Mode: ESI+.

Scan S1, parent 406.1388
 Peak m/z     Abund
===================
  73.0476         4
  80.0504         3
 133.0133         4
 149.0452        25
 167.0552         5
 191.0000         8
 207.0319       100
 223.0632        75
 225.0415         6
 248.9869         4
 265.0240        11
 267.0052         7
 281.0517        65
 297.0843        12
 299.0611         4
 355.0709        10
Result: Likely siloxane background ion. Retention 7.4 min.

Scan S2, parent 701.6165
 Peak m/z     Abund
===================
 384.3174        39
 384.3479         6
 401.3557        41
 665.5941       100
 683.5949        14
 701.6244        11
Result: Likely formula C44H80N2O4 ([M+H]+, ion C44H81N2O4+). A better scan would help confirm this. Retention 7.4 min.
Peaks:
- 384.3479: C23H46NO3+
- 401.3557: C26H45N2O+
- 665.5941: C44H77N2O2+ loss of 2 H2O
- 701.6244: precursor
Ranked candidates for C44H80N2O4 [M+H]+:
- 0.39 CCCCCCC(O)CCCCCCCCCCC(=O)NCc1cccc(CNC(=O)CCCCCCCCCCC(O)CCCCCC)c1
- 0.03 CCCCCCC(O)CCCCCCCCCCC(=O)NCc1ccc(CNC(=O)CCCCCCCCCCC(O)CCCCCC)cc1
- 0.58 not listed

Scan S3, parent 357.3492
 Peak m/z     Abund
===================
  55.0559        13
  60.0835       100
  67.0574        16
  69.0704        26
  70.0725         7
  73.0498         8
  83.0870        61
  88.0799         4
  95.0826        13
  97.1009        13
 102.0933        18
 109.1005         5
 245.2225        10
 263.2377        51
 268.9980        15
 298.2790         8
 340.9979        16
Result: By mass alone: 97.1009 C7H13+, 83.0870 C6H11+, 69.0704 C5H9+, 55.0559 C4H7+. Retention 7.4 min.

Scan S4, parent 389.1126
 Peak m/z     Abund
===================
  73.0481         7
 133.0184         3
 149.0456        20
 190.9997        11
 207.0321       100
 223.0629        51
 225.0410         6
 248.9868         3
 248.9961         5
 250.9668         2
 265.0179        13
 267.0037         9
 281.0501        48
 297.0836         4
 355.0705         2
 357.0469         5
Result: Likely siloxane background ion. Retention 7.4 min.

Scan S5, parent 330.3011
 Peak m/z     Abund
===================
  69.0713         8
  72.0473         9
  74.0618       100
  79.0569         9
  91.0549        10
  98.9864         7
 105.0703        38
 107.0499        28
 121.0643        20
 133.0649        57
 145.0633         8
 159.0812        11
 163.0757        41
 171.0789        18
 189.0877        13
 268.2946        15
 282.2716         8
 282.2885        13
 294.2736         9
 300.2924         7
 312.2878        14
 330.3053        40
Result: Ion formula probably C19H40NO3+. Retention 7.4 min.
Peaks:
- 69.0713: C5H9+
- 74.0618: C3H8NO+
- 91.0549: C7H7+
- 105.0703: C8H9+
- 107.0499: C7H7O+
- 121.0643: C8H9O+
- 300.2924: C18H38NO2+ loss of CH2O
- 312.2878: C19H38NO2+ loss of H2O

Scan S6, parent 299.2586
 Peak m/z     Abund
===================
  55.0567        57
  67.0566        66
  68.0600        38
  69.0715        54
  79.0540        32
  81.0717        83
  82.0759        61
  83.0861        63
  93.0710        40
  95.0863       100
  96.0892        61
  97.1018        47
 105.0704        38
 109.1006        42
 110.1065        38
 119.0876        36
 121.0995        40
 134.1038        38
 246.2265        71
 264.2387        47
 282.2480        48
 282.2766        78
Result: Ion formula probably C18H35O3+. Some main peaks are unassigned, so the spectrum may be mixed. Retention 7.3 min.

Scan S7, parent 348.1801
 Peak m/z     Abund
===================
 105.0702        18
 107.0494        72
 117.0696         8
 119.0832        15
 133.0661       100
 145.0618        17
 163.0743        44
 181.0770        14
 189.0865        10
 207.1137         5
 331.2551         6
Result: Likely formula C19H22O5 ([M+NH4]+, ion C19H26NO5+). Retention 7.4 min.
Peaks:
- 105.0702: C8H9+
- 107.0494: C7H7O+
- 117.0696: C9H9+
- 133.0661: C9H9O+
- 163.0743: C10H11O2+
Ranked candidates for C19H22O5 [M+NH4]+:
- 0.10 OCC(O)COc1ccc(Cc2ccc(OCC3CO3)cc2)cc1
- 0.90 not listed

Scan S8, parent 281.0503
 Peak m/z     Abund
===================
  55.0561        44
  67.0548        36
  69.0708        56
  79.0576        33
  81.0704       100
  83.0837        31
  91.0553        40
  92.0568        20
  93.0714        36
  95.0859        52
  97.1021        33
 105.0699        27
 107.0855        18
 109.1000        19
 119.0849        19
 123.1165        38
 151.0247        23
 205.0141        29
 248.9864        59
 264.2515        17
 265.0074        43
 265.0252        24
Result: By mass alone: 95.0859 C7H11+, 93.0714 C7H9+, 91.0553 C7H7+, 81.0704 C6H9+, 69.0708 C5H9+, 67.0548 C5H7+. Retention 7.4 min.

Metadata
Source given for the study: unidentified soil organisms
MS platform: TripleTOF 5600
Study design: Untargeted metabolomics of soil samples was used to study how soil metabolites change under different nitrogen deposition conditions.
Material: soil
Method: positive mode, TripleTOF 5600
Title: Nitrogen deposition soil samples
Accession: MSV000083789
